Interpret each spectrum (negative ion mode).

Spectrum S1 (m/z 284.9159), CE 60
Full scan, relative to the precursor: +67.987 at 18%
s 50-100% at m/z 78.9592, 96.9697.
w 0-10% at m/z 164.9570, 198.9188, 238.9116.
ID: Likely inorganic or metal-containing ion. Retention 184 s.

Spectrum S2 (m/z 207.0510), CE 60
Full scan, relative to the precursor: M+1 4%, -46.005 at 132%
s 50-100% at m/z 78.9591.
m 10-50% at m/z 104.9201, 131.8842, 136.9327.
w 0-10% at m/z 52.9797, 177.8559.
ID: The ion is C7H11O7-. A better scan would help confirm this. Some main peaks are unassigned, so the spectrum may be mixed. Retention 185 s.

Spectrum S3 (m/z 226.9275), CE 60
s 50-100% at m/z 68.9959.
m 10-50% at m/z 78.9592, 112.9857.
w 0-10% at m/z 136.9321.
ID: Likely inorganic or metal-containing ion. The spectrum may be mixed. Retention 185 s.

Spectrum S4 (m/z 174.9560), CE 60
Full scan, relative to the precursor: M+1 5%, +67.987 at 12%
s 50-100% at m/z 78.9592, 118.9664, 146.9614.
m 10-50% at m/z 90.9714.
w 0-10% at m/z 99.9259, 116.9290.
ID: Likely inorganic or metal-containing ion. Retention 186 s.

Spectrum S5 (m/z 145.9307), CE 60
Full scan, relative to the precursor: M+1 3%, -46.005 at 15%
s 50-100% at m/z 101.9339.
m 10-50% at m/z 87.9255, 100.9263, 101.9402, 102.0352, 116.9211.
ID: Likely inorganic or metal-containing ion. Retention 186 s.

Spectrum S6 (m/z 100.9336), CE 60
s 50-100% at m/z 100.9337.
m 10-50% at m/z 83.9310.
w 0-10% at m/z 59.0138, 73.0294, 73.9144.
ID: Likely inorganic or metal-containing ion. A better scan would help confirm this. Retention 186 s.

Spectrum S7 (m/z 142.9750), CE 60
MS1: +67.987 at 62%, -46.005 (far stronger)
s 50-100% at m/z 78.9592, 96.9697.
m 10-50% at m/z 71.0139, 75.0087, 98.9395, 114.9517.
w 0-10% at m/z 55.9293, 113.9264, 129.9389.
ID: Ion formula probably CH4O6P-. Retention 187 s.
Peak formulas, by exact mass: m/z 78.9592 O3P- (CH2O2 + H2O lost); m/z 96.9697 H2O4P- (CH2O2 lost)

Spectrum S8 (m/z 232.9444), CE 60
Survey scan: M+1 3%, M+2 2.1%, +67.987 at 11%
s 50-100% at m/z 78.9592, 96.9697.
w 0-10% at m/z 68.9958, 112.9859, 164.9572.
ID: Likely inorganic or metal-containing ion. Retention 187 s.

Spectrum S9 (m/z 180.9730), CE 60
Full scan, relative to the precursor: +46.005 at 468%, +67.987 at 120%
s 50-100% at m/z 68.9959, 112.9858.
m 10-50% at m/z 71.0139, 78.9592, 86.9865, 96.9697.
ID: Likely inorganic or metal-containing ion. Retention 188 s.

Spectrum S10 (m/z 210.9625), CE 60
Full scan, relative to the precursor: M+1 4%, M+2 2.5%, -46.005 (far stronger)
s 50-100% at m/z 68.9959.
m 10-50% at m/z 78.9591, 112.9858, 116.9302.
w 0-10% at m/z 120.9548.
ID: Ion formula probably C2H5NaO8P-. Another ion of the same compound would help confirm this. Retention 188 s.
Peak formulas, by exact mass: m/z 68.9959 CH2NaO2-; m/z 78.9591 O3P-; m/z 112.9858 C2H2NaO4- (H3PO4 lost)

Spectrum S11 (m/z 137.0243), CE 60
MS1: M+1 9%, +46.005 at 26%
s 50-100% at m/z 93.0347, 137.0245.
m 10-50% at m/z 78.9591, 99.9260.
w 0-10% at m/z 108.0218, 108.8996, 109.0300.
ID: Likely formula C7H6O3 ([M-H]-, ion C7H5O3-). Retention 188 s.
Structure candidates for C7H6O3 [M-H]-, most likely first: Salicylic acid, O=C(O)c1ccccc1O (0.30); 4-Hydroxybenzoic acid, O=C(O)c1ccc(O)cc1 (0.07); 3,4-Dihydroxybenzaldehyde, O=Cc1ccc(O)c(O)c1 (0.04); none of these (0.59)
Peak formulas, by exact mass: m/z 93.0347 C6H5O- (CO2 lost); m/z 109.0300 C6H5O2- (CO lost); m/z 137.0245 precursor

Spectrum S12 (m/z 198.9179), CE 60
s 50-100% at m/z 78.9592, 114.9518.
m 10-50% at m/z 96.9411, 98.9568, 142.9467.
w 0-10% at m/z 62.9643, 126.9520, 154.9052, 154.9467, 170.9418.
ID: Likely inorganic or metal-containing ion. The spectrum may be mixed. Retention 189 s.

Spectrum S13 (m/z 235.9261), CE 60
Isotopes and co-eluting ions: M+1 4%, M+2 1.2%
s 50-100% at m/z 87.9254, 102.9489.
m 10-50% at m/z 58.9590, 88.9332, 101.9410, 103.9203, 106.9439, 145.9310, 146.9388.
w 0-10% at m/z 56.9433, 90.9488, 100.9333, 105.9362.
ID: Likely inorganic or metal-containing ion. Retention 190 s.

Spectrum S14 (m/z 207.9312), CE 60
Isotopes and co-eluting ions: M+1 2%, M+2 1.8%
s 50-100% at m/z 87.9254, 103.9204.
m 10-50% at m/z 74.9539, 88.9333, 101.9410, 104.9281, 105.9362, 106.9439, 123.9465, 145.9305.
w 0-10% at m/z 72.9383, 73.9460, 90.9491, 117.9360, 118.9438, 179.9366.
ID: Likely inorganic or metal-containing ion. Retention 191 s.

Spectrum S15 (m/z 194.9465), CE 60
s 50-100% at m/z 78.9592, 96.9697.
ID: Likely inorganic or metal-containing ion. Retention 191 s.

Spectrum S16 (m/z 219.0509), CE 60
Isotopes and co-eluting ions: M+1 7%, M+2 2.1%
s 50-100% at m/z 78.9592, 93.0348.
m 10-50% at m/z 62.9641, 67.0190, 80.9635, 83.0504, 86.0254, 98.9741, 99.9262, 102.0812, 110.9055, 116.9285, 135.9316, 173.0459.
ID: The ion is C8H11O7-. A better scan would help confirm this. Some main peaks are unassigned, so the spectrum may be mixed. Retention 191 s.

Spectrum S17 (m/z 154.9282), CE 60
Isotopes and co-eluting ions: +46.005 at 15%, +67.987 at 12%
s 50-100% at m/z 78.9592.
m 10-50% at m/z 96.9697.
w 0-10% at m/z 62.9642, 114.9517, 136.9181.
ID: Likely inorganic or metal-containing ion. Retention 192 s.

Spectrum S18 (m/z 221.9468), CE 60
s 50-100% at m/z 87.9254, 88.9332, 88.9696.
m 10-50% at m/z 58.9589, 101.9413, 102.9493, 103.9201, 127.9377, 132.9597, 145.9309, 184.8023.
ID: Likely inorganic or metal-containing ion. Retention 192 s.

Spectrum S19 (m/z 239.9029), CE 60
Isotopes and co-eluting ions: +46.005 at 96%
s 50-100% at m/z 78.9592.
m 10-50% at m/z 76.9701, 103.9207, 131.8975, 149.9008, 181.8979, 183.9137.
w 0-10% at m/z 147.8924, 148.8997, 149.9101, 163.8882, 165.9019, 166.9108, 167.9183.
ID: Likely inorganic or metal-containing ion. Retention 192 s.

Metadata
Acquired on: Thermo Q Exactive Orbitrap
Run type: standard
Material: salicylic acid, abscisic acid, jasmonic acid, hydroxytyrosol mix
Method: negative mode
Sample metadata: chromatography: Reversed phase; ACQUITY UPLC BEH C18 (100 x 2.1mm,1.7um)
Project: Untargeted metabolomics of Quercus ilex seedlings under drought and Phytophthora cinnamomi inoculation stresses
